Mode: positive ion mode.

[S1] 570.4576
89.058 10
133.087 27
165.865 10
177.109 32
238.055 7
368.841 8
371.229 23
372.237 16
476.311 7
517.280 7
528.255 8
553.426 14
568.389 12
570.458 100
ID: Best ion formula, uncertain: C29H64NO9+. RT 9.8 min.

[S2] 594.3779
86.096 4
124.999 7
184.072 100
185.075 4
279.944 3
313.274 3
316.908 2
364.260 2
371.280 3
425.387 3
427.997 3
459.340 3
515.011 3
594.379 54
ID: A weak lead: PC 21:1;O, C29H56NO9P, [M+H]+. (p = 0.51). RT 8.9 min.
Peak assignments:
  124.999: C2H6O4P+
  184.072: C5H15NO4P+
  594.379: precursor

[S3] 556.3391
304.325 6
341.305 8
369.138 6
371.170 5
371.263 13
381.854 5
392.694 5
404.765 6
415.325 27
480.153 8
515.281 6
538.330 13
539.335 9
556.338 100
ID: Best ion formula, uncertain: C29H51NO7P+. RT 9.1 min.

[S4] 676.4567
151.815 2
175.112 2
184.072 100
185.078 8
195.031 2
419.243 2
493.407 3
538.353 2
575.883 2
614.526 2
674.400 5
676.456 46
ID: C35H67NO9P+; most likely C35H66NO9P as [M+H]+. No structure assigned. This scan alone may not settle the call. (p = 0.81). RT 9.8 min.
Peak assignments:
  184.072: C5H15NO4P+
  676.456: precursor

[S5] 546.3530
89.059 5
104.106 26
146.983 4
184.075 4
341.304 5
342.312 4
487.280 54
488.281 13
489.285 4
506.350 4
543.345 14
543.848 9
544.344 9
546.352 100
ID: Probably LPC 18:0, C26H54NO7P, as [M+Na]+. (p = 0.83). RT 9.2 min.
Peak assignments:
  104.106: C5H14NO+
  146.983: C4H4O4P+
  184.075: C12H10NO+
  341.304: C21H41O3+
  487.280: C23H45NaO7P+ (C3H9N lost)
  546.352: precursor

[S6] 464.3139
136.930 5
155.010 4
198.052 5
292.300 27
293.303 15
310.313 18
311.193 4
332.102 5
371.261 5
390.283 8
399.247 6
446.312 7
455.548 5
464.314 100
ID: A weak lead: LPE O-18:2, C23H46NO6P, [M+H]+. RT 8.8 min.

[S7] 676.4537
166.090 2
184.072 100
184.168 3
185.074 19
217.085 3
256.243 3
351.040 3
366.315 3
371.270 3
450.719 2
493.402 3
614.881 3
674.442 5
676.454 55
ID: C35H67NO9P+; most likely C35H66NO9P as [M+H]+. No structure assigned. (p = 0.80). RT 9.8 min.
Peak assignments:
  184.072: C5H15NO4P+
  676.454: precursor

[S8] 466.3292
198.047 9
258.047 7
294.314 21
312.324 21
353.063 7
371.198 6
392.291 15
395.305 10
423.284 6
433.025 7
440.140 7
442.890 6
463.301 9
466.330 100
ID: Composition C23H49NO6P+; not identified further. This scan alone may not settle the call. RT 9.4 min.

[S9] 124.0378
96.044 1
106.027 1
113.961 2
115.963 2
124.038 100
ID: Reads as inorganic or metal-containing ion. This scan alone may not settle the call. (p = 0.78). RT 9.7 min.

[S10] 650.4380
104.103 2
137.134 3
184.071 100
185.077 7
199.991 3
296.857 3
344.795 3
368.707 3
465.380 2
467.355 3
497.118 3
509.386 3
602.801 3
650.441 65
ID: Composition C33H65NO9P+; not identified further. This scan alone may not settle the call. (p = 0.98). RT 9.6 min.
Peak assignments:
  184.071: C9H12O4+•
  650.441: precursor

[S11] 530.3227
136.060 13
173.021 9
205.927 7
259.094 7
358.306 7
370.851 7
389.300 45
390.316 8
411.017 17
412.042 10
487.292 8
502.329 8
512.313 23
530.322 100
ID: Best ion formula, uncertain: C27H49NO7P+. RT 8.8 min.

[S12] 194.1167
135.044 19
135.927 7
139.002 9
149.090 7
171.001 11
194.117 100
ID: Best ion formula, uncertain: C11H16NO2+. RT 9.4 min.

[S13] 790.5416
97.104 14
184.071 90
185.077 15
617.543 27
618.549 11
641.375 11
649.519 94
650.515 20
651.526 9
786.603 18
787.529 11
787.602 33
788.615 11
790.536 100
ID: Composition C45H77NO8P+; not identified further. This scan alone may not settle the call. (p = 0.95). RT 8.8 min.
Peak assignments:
  184.071: C9H12O4+•
  649.519: C43H69O4+ (C2H8NO4P lost)
  790.536: precursor

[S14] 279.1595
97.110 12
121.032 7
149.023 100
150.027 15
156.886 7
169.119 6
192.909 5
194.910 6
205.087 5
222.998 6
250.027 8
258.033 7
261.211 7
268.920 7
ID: C16H23O4+; most likely C16H22O4 as [M+H]+. No structure assigned. Likely class: Benzene and substituted derivatives. (p = 0.86). RT 9.0 min.
Peak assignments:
  149.023: C8H5O3+ (C8H18O lost)
Candidates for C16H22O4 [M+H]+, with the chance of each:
  Dibutyl phthalate, CCCCOC(=O)c1ccccc1C(=O)OCCCC (0.30)
  Diisobutyl phthalate, CC(C)COC(=O)c1ccccc1C(=O)OCC(C)C (0.05)
  other (0.65)

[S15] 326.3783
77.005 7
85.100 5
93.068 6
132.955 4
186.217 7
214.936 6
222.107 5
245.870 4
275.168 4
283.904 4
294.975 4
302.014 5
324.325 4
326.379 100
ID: Best ion formula, uncertain: C22H48N+. RT 9.5 min.

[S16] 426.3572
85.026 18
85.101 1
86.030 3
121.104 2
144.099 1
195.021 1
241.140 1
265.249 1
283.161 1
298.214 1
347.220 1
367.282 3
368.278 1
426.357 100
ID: Composition C25H48NO4+; not identified further. RT 8.9 min.

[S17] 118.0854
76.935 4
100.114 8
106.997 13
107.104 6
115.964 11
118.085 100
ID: Best ion formula, uncertain: C5H12NO2+. This scan alone may not settle the call. RT 9.3 min.

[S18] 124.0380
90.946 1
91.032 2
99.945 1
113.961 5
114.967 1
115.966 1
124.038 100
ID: Reads as inorganic or metal-containing ion. (p = 0.80). RT 9.7 min.

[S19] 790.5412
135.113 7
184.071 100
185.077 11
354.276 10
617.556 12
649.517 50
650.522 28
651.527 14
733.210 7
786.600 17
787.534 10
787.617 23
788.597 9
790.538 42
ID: Best ion formula, uncertain: C45H77NO8P+. RT 8.9 min.

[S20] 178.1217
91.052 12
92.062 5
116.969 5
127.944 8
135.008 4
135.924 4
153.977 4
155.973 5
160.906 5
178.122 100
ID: Best ion formula, uncertain: C11H16NO+. RT 8.9 min.

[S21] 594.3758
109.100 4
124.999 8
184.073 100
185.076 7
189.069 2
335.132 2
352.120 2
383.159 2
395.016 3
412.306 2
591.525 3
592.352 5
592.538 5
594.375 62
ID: C29H57NO9P+; most likely C29H56NO9P as [M+H]+. No structure assigned. This scan alone may not settle the call. (p = 0.76). RT 8.9 min.
Peak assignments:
  124.999: C2H6O4P+
  184.073: C5H15NO4P+
  594.375: precursor

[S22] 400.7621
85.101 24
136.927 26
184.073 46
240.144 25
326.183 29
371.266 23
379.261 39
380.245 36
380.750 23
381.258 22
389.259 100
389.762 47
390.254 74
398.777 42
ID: No formula scored well. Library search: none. RT 9.9 min.

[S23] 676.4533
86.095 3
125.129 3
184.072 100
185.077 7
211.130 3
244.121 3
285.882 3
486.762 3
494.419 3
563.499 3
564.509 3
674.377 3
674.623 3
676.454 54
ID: C35H67NO9P+; most likely C35H66NO9P as [M+H]+. No structure assigned. Likely class: Glycerophospholipids. (p = 0.80). RT 9.8 min.
Peak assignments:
  184.072: C5H15NO4P+
  676.454: precursor

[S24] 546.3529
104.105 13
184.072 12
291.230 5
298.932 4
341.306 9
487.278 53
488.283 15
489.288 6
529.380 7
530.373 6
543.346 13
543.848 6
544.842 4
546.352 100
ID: A weak lead: LPC 18:0, C26H54NO7P, [M+Na]+. (p = 0.68). RT 9.2 min.
Peak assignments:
  291.230: C19H31O2+
  487.278: C23H45NaO7P+ (C3H9N lost)
  546.352: precursor

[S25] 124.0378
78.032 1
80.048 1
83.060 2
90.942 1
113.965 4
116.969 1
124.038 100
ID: Reads as inorganic or metal-containing ion. This scan alone may not settle the call. (p = 0.78). RT 9.7 min.

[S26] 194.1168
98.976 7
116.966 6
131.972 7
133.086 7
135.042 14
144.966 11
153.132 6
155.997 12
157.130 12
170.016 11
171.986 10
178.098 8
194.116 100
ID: Best ion formula, uncertain: C11H16NO2+. This scan alone may not settle the call. RT 8.9 min.

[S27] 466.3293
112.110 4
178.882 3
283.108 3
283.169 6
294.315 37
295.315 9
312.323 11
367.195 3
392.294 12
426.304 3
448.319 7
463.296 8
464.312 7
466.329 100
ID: A weak lead: LPE O-18:1, C23H48NO6P, [M+H]+. (p = 0.68). RT 9.4 min.
Peak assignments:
  294.315: C20H40N+ (C3H9O6P lost)
  312.323: C20H42NO+ (C3H7O5P lost)
  448.319: C23H47NO5P+ (H2O lost)
  466.329: precursor

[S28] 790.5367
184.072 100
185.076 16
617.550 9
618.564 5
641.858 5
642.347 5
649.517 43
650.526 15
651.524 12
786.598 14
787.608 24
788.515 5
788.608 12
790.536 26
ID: Composition C45H77NO8P+; not identified further. This scan alone may not settle the call. (p = 0.95). RT 9.5 min.
Peak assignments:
  184.072: C5H15NO4P+
  617.550: C40H73O4+ (C5H4NO4P lost)
  649.517: C43H69O4+ (C2H8NO4P lost)
  650.526: C39H73NO4P+ (C6H4O4 lost)
  790.536: precursor

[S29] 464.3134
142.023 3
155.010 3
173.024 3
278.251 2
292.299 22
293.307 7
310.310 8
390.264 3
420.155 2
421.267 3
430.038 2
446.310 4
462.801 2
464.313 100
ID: A weak lead: LPE O-18:2, C23H46NO6P, [M+H]+. (p = 0.57). RT 8.8 min.
Peak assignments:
  155.010: C3H8O5P+
  292.299: C20H38N+ (C3H9O6P lost)
  310.310: C20H40NO+ (C3H7O5P lost)
  421.267: C21H42O6P+ (C2H5N lost)
  464.313: precursor

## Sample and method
Organism: Mus musculus
Acquired on: Bruker impact HD (Q-TOF)
Sample metadata: time: embryonic day 15.5
Project: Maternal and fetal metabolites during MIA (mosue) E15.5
